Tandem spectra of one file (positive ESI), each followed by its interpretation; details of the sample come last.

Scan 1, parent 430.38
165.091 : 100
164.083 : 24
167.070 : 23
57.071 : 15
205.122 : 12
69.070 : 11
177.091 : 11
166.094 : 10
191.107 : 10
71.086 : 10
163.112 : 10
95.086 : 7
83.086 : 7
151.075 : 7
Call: Small ions: 163.112 C11H15O+, 95.086 C7H11+, 83.086 C6H11+, 71.086 C5H11+, 69.070 C5H9+. Elutes at 10.2 min.

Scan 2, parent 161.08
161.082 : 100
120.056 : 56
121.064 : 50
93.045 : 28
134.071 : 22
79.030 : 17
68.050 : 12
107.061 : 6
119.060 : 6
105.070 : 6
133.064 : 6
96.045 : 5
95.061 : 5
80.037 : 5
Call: Small ions: 107.061 C6H7N2+, 96.045 C5H6NO+, 95.061 C5H7N2+, 93.045 C5H5N2+, 79.030 C4H3N2+, 68.050 C4H6N+. Elutes at 10.2 min.

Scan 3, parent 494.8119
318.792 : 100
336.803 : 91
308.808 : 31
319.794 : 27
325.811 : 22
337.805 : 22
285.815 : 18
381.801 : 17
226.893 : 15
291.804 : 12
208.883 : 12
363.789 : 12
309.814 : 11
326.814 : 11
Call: Likely inorganic or metal-containing ion. Elutes at 10.2 min.

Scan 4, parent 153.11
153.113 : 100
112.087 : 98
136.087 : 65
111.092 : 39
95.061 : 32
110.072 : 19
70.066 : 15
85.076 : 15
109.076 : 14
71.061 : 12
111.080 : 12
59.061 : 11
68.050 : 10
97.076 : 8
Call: Small ions: 85.076 C4H9N2+, 71.061 C3H7N2+, 70.066 C4H8N+. Possible markers: 70.066 (proline immonium). Elutes at 10.2 min.

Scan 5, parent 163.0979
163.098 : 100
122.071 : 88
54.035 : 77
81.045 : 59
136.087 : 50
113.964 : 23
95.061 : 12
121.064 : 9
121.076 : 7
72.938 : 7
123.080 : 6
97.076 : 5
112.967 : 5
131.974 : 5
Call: Small ions: 136.087 C7H10N3+, 123.080 C8H11O+, 122.071 C6H8N3+, 121.076 C7H9N2+, 95.061 C5H7N2+, 81.045 C4H5N2+. Elutes at 10.2 min.

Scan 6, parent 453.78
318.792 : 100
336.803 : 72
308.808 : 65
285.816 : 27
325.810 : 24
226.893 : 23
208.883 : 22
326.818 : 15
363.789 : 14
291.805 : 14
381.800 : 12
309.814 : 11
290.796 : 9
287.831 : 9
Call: Likely inorganic or metal-containing ion. Elutes at 10.2 min.

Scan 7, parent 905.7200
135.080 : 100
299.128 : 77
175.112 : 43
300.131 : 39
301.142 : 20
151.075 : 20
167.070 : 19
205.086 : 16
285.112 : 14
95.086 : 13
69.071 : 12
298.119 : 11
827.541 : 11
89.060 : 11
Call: Small ions: 135.080 C9H11O+, 95.086 C7H11+, 89.060 C4H9O2+. Elutes at 10.2 min.

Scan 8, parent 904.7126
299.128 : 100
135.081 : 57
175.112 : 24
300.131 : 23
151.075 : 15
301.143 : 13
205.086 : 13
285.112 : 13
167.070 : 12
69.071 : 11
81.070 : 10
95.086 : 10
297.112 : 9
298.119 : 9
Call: Small ions: 135.081 C9H11O+, 95.086 C7H11+, 81.070 C6H9+, 69.071 C5H9+. Elutes at 10.2 min.

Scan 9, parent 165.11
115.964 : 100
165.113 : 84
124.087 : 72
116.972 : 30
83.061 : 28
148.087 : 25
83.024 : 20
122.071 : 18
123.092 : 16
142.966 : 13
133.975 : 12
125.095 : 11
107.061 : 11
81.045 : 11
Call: Small ions: 83.061 C4H7N2+. Elutes at 10.2 min.

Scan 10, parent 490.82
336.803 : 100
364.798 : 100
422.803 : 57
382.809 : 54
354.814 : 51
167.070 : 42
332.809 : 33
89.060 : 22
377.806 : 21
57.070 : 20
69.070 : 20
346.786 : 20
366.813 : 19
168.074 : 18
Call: Likely inorganic or metal-containing ion. Elutes at 10.2 min.

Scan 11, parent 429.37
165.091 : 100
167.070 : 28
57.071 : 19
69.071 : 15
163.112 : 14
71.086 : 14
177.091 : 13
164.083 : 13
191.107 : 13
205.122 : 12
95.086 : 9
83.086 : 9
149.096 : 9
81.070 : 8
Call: Small ions: 163.112 C11H15O+, 149.096 C10H13O+, 95.086 C7H11+, 83.086 C6H11+, 81.070 C6H9+, 71.086 C5H11+, 69.071 C5H9+. Elutes at 10.2 min.

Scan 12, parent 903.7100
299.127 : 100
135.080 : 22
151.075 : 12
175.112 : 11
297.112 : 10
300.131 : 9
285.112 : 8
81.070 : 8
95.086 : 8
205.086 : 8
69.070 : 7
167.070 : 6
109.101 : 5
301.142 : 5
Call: Small ions: 135.080 C9H11O+, 109.101 C8H13+, 95.086 C7H11+, 81.070 C6H9+, 69.070 C5H9+. Elutes at 10.2 min.

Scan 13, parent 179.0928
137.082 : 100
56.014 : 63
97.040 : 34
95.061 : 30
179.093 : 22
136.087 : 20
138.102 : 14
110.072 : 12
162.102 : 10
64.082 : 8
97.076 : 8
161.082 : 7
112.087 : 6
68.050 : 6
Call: Small ions: 161.082 C8H9N4+, 137.082 C6H9N4+, 136.087 C7H10N3+, 112.087 C5H10N3+, 110.072 C5H8N3+, 97.076 C5H9N2+, 97.040 C4H5N2O+, 95.061 C5H7N2+, 68.050 C4H6N+. Elutes at 10.2 min.

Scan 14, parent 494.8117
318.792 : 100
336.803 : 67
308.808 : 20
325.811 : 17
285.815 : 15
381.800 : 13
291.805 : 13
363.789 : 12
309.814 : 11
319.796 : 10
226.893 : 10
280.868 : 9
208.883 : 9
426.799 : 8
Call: Likely inorganic or metal-containing ion. Elutes at 10.2 min.

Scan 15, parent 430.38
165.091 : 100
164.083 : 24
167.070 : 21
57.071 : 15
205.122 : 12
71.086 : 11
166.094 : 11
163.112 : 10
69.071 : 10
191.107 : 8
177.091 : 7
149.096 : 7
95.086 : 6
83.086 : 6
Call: Small ions: 163.112 C11H15O+, 149.096 C10H13O+, 95.086 C7H11+, 83.086 C6H11+, 71.086 C5H11+. Elutes at 10.2 min.

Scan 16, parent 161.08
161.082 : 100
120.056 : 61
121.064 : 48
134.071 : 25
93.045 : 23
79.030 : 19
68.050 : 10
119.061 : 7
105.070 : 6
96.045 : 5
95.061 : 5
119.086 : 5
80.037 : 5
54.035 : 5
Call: Small ions: 96.045 C5H6NO+, 95.061 C5H7N2+, 93.045 C5H5N2+, 79.030 C4H3N2+, 68.050 C4H6N+. Elutes at 10.3 min.

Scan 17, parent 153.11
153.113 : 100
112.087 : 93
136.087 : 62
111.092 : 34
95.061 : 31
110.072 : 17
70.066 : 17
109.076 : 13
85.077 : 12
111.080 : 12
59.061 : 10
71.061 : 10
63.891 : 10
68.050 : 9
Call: Small ions: 85.077 C4H9N2+, 71.061 C3H7N2+, 70.066 C4H8N+. Possible markers: 70.066 (proline immonium). Elutes at 10.3 min.

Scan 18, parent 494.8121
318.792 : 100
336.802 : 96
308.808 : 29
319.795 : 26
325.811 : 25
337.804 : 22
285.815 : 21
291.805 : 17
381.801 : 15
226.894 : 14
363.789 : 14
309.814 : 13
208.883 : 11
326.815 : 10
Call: Likely inorganic or metal-containing ion. Elutes at 10.3 min.

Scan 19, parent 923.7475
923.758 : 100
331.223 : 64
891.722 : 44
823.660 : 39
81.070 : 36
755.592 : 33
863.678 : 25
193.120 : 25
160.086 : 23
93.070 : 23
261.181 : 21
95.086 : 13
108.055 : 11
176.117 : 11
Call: Small ions: 95.086 C7H11+, 93.070 C7H9+, 81.070 C6H9+. Elutes at 10.3 min.

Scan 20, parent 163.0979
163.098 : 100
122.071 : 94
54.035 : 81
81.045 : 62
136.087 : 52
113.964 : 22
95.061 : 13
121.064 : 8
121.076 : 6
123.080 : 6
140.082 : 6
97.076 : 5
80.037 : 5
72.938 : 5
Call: Small ions: 136.087 C7H10N3+, 123.080 C8H11O+, 122.071 C6H8N3+, 121.076 C7H9N2+, 95.061 C5H7N2+, 81.045 C4H5N2+. Elutes at 10.3 min.

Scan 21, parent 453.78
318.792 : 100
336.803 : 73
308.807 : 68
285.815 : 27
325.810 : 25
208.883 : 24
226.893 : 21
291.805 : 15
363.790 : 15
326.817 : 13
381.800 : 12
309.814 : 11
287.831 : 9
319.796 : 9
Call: Likely inorganic or metal-containing ion. Elutes at 10.3 min.

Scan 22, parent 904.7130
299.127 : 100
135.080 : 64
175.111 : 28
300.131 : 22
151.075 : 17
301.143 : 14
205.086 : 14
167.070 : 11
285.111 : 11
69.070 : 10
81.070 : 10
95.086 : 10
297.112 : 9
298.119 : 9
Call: Small ions: 135.080 C9H11O+, 95.086 C7H11+, 81.070 C6H9+, 69.070 C5H9+. Elutes at 10.3 min.

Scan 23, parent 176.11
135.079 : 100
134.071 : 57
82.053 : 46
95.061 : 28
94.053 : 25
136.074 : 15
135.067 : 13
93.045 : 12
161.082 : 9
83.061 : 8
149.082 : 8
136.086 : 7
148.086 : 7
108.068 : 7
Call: Unassigned. Elutes at 10.3 min.

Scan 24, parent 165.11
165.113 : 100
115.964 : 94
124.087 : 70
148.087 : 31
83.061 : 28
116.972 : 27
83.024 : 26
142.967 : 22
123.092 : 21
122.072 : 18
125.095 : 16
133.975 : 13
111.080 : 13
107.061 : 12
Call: Small ions: 83.061 C4H7N2+. Elutes at 10.3 min.

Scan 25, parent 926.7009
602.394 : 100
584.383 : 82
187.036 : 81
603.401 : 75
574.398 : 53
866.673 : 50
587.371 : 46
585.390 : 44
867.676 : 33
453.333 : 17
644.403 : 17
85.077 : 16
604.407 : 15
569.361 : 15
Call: Small ions: 85.077 C4H9N2+. Elutes at 10.3 min.

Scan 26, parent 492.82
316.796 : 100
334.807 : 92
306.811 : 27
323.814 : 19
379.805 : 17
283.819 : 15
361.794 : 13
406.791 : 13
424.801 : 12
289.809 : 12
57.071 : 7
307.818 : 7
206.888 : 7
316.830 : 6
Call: Likely inorganic or metal-containing ion. Elutes at 10.3 min.

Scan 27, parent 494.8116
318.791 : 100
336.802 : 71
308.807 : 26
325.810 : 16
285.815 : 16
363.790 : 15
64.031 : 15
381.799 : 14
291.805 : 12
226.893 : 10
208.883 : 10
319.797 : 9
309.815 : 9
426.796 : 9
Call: Likely inorganic or metal-containing ion. Elutes at 10.3 min.

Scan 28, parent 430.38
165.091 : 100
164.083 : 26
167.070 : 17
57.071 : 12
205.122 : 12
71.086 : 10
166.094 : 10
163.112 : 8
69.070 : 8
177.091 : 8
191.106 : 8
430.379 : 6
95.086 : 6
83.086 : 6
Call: Small ions: 95.086 C7H11+, 83.086 C6H11+, 71.086 C5H11+, 69.070 C5H9+. Elutes at 10.3 min.

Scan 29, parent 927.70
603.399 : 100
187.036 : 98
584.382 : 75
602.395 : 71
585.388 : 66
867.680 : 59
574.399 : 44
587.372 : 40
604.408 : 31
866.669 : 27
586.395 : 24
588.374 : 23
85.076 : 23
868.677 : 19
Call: Small ions: 85.076 C4H9N2+. Elutes at 10.3 min.

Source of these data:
Organism or sample type: Euphorbiaceae
Instrument: Q-Exactive Plus
Preparation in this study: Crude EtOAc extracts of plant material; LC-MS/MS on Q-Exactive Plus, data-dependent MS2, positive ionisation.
Setting: New Caledonia
Material: plant crude extract
Method: Q-Exactive Plus, ddMS2, positive mode
Extract: ethyl acetate
Dataset: New Caledonian Euphorbiaceae part2
MassIVE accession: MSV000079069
